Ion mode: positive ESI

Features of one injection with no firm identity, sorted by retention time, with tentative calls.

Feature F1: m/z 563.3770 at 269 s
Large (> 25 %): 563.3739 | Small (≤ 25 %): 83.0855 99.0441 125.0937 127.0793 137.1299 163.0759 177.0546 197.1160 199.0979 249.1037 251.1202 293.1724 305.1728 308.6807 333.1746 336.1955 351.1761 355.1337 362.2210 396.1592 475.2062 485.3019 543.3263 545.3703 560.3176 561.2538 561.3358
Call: Best ion formula, uncertain: C27H56NaO10+. This ion alone may not settle the call.

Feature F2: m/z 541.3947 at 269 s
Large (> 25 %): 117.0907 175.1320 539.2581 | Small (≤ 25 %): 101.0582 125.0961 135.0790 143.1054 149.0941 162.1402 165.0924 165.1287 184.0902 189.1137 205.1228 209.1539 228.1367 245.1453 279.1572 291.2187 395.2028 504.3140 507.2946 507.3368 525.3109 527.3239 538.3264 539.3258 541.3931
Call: Best ion formula, uncertain: C27H57O10+.

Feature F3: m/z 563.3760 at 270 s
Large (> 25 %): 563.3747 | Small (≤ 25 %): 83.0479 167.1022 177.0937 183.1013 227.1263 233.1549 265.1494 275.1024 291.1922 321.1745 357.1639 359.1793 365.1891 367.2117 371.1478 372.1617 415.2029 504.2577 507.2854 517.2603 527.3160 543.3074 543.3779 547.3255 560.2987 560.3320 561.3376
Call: The ion is C27H56NaO10+. This ion alone may not settle the call.

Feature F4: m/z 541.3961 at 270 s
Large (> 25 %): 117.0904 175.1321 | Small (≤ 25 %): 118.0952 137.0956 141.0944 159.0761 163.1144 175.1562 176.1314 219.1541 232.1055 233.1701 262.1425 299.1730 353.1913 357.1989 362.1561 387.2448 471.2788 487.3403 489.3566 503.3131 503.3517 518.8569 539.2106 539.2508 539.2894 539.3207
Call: [M+H]+ of C27H56O10, probably PPG (9), CC(O)COC(C)COC(C)COC(C)COC(C)COC(C)COC(C)COC(C)COC(C)CO.

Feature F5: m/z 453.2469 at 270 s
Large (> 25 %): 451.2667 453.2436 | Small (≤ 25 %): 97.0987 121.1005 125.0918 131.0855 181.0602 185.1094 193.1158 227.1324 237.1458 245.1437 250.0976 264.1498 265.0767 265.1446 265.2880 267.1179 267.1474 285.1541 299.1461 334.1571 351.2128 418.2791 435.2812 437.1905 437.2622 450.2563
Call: Fragments with one fitting formula: 131.0855 C10H11+, 121.1005 C9H13+.

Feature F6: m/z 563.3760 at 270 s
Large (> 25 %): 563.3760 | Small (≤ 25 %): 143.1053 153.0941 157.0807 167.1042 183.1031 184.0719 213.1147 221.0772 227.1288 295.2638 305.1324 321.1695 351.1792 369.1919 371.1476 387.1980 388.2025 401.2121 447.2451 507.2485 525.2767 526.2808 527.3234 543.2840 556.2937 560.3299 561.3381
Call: The ion is C27H56NaO10+. This ion alone may not settle the call.

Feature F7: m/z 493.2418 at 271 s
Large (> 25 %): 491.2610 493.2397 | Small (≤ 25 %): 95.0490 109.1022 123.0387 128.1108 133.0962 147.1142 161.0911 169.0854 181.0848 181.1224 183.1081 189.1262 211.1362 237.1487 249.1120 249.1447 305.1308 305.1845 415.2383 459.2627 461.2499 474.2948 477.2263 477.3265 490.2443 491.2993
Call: Best ion formula, uncertain: C24H38NaO9+. This ion alone may not settle the call.

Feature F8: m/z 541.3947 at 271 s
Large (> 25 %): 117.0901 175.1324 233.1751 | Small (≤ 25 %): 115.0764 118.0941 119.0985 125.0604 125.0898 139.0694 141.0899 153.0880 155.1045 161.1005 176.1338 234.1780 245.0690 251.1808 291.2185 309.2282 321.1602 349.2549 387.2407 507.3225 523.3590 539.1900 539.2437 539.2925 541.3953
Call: [M+H]+ of C27H56O10, probably PPG (9), CC(O)COC(C)COC(C)COC(C)COC(C)COC(C)COC(C)COC(C)COC(C)CO. A better scan would help confirm this.
Peaks: 117.0901 C6H13O2+; 125.0604 C7H9O2+; 141.0899 C8H13O2+; 175.1324 C9H19O3+; 233.1751 C12H25O4+; 541.3953 C27H57O10+ (precursor)
Ranked candidates for C27H56O10 [M+H]+: PPG (9), CC(O)COC(C)COC(C)COC(C)COC(C)COC(C)COC(C)COC(C)COC(C)CO: 78%; something else: 22%
